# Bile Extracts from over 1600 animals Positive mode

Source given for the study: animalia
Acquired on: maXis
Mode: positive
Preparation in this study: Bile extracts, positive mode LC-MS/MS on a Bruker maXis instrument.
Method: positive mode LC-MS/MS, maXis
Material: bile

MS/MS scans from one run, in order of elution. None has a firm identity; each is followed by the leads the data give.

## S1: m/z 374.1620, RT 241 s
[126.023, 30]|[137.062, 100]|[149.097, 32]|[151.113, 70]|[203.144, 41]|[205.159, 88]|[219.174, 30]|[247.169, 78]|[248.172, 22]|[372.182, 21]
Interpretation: Formula: undetermined. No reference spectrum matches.

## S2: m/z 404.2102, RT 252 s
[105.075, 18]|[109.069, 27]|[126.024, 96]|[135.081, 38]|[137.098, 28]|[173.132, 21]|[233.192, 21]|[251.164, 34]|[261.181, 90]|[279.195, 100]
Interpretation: By mass alone: 173.132 C13H17+, 135.081 C9H11O+. Formula: undetermined. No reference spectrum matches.

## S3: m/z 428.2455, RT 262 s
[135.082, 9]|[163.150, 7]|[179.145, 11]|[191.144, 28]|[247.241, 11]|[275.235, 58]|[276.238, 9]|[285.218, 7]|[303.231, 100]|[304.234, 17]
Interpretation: Tentative composition C22H38NO5S+. Estimated probability 0.80.
Peak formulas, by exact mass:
247.241: C18H31+
275.235: C19H31O+
303.231: C20H31O2+

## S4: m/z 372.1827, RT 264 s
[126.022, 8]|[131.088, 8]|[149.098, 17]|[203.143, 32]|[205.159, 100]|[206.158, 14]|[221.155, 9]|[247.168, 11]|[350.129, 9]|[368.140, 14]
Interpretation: Tentative composition C18H30NO5S+. Estimated probability 0.53.
Peak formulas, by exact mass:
126.022: C2H8NO3S+
131.088: C7H15S+
203.143: C14H19O+
205.159: C14H21O+
206.158: C10H24NOS+
247.168: C16H23O2+

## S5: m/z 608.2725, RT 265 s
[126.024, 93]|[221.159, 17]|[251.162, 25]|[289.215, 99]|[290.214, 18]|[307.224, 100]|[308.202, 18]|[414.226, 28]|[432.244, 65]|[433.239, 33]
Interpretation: Formula: undetermined. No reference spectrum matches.

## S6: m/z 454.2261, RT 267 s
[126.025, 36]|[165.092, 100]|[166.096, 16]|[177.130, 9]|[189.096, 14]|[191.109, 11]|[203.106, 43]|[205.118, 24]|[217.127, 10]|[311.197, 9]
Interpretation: Formula: undetermined. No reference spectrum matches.

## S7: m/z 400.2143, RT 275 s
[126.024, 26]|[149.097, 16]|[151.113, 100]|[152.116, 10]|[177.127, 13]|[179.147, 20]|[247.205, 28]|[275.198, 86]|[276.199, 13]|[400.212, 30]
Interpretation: Formula: undetermined. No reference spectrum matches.

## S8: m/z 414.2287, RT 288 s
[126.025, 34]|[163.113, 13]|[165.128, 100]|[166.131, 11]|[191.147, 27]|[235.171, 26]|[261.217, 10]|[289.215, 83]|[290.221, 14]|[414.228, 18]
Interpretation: Formula: undetermined. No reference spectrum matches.

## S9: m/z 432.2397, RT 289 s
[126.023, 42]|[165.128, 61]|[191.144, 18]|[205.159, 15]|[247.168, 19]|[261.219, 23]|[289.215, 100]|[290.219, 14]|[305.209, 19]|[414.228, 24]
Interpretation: Mass differences fit H2O to 414.228. Formula: undetermined. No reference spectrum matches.

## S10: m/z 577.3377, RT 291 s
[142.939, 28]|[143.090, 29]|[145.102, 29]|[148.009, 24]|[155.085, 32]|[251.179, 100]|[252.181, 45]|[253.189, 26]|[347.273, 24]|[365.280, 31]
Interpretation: By mass alone: 155.085 C12H11+, 145.102 C11H13+. Formula: undetermined. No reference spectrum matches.

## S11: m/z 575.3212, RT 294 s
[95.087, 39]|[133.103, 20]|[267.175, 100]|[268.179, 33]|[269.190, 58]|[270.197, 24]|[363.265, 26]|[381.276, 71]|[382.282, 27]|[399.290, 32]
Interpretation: Mass differences fit C6H8O6 to 399.290. Formula: undetermined. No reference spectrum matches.

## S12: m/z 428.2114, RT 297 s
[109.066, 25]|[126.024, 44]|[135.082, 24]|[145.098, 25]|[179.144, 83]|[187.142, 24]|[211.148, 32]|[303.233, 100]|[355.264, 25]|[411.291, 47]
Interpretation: Formula: undetermined. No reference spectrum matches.

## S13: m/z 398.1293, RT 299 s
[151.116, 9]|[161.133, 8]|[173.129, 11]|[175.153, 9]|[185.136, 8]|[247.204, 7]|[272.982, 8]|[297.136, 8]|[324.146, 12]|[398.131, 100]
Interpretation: By mass alone: 161.133 C12H17+. Formula: undetermined. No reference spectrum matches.

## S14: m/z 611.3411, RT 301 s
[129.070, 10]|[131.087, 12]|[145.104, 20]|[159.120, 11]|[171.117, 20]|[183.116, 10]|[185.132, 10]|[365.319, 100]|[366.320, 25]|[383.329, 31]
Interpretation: Tentative composition C32H51O11+. Another ion of the same compound would help confirm this. Estimated probability 0.67.
Peak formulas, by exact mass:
129.070: C10H9+
171.117: C13H15+
183.116: C14H15+
185.132: C14H17+
365.319: C27H41+
383.329: C27H43O+

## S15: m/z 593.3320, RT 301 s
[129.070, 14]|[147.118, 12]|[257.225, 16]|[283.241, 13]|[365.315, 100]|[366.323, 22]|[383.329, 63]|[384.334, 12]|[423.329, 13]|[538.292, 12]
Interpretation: Tentative composition C33H45N4O6+. The call may need more than this one scan.

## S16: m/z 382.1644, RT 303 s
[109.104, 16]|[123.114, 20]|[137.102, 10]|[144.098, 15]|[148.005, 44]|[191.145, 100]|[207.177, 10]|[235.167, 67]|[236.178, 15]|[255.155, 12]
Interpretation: Formula: undetermined. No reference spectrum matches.

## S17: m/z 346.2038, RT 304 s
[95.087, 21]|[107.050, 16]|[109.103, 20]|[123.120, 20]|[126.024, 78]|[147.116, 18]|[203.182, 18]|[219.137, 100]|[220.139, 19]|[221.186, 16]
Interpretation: Tentative composition C17H32NO4S+. Some main peaks are unassigned, so the spectrum may be mixed.

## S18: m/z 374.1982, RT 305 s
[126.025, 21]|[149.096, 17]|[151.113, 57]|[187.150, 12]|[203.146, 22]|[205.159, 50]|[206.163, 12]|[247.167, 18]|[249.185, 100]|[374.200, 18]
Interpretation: Tentative composition C18H32NO5S+. Estimated probability 0.79.
Peak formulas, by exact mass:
149.096: C10H13O+
203.146: C11H23OS+
205.159: C14H21O+
249.185: C16H25O2+
374.200: precursor

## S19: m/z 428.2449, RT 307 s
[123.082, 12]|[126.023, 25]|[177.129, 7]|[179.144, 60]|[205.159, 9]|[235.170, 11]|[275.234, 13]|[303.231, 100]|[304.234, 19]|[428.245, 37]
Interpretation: Tentative composition C22H38NO5S+. Estimated probability 0.65.
Peak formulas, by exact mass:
179.144: C12H19O+
205.159: C14H21O+
235.170: C15H23O2+
303.231: C20H31O2+
428.245: precursor

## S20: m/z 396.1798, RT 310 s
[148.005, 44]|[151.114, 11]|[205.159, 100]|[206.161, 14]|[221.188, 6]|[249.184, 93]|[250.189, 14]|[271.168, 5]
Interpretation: Tentative composition C18H31NNaO5S+. Another ion of the same compound would help confirm this. Estimated probability 0.75.
Peak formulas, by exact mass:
148.005: C2H7NNaO3S+
205.159: C14H21O+
249.184: C16H25O2+
271.168: C13H28NaO2S+

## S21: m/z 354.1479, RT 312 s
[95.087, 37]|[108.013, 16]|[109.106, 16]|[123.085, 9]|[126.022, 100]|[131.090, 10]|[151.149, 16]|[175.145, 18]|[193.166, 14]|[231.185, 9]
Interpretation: By mass alone: 151.149 C11H19+. Formula: undetermined. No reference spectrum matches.

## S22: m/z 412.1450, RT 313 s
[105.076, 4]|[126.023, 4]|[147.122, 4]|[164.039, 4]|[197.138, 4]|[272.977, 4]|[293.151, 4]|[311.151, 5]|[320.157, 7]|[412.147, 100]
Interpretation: Formula: undetermined. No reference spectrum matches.

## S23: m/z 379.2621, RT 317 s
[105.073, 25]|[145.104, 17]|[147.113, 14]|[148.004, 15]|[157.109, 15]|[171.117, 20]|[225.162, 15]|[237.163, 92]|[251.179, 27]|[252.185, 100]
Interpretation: Tentative composition C26H35O2+.

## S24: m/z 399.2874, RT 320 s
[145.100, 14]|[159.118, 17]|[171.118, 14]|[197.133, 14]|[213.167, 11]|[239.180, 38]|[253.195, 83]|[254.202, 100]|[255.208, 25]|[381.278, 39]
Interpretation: Tentatively CC(CC=CCC(=O)O)C1CCC2C3C(O)CC4CC(O)CCC4(C)C3CC(O)C12C (C26H42O5, [M+H-2H2O]+). Likely class: Steroids and steroid derivatives. A better scan would help confirm this. Estimated probability 0.57.
Chance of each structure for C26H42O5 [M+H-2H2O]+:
57% CC(CC=CCC(=O)O)C1CCC2C3C(O)CC4CC(O)CCC4(C)C3CC(O)C12C
6% C=CC1(O)CC2CC(O)CCC2(C)C2CC(O)C3(C)C(C(C)CCC(=O)O)CCC3C21
37% other
Peak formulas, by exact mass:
145.100: C11H13+
239.180: C18H23+
253.195: C19H25+
254.202: C19H26+•
381.278: C26H37O2+ (H2O lost)

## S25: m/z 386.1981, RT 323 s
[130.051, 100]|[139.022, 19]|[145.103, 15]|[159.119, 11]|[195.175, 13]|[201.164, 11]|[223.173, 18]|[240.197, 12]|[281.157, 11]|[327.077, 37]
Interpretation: Tentative composition C19H32NO5S+.

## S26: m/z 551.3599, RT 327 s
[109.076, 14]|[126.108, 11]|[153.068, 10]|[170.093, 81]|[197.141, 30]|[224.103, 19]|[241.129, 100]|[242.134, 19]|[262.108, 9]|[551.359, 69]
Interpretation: By mass alone: 109.076 C6H9N2+. Formula: undetermined. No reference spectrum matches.

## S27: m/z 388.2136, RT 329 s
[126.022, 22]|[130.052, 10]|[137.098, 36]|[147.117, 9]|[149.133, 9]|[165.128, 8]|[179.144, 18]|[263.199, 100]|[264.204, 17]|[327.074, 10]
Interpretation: Tentative composition C19H34NO5S+. Likely class: Fatty Acyls. Estimated probability 0.67.
Peak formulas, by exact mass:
126.022: C2H8NO3S+
147.117: C11H15+
149.133: C11H17+
165.128: C11H17O+
263.199: C17H27O2+

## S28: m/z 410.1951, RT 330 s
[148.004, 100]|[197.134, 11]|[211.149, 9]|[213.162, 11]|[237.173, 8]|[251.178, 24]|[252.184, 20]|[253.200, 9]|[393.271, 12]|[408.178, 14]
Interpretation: Formula: undetermined. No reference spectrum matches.

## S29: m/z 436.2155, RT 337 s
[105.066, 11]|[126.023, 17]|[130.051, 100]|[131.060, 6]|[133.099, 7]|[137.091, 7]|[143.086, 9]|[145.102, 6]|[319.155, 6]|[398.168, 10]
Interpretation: By mass alone: 143.086 C11H11+, 131.060 C8H7N2+, 105.066 C3H9N2O2+. Formula: undetermined. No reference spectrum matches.

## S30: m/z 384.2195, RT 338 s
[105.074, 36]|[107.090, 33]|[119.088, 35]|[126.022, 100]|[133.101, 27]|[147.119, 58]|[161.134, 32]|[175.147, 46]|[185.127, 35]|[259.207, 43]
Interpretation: By mass alone: 133.101 C10H13+. Formula: undetermined. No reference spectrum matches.

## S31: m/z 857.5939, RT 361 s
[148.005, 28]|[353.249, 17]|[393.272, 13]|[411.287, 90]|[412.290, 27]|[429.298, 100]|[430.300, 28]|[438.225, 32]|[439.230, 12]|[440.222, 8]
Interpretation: Tentative composition C54H81O8+. Another ion of the same compound would help confirm this. Estimated probability 0.73.
Peak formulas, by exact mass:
353.249: C24H33O2+
411.287: C27H39O3+
429.298: C27H41O4+
438.225: C23H34O8+•

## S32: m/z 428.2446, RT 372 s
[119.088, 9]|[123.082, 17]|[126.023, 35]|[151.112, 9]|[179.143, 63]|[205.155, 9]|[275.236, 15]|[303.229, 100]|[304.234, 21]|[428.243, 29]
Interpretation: Tentative composition C22H38NO5S+.

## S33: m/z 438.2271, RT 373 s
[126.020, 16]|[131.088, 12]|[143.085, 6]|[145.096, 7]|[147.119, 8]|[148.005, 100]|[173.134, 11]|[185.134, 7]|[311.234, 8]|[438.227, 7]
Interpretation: By mass alone: 145.096 C6H13N2O2+, 143.085 C11H11+. Formula: undetermined. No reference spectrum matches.

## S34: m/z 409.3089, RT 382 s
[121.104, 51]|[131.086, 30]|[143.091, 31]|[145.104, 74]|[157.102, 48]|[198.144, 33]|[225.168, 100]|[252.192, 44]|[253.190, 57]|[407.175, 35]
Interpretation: By mass alone: 157.102 C12H13+, 131.086 C10H11+. Formula: undetermined. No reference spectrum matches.
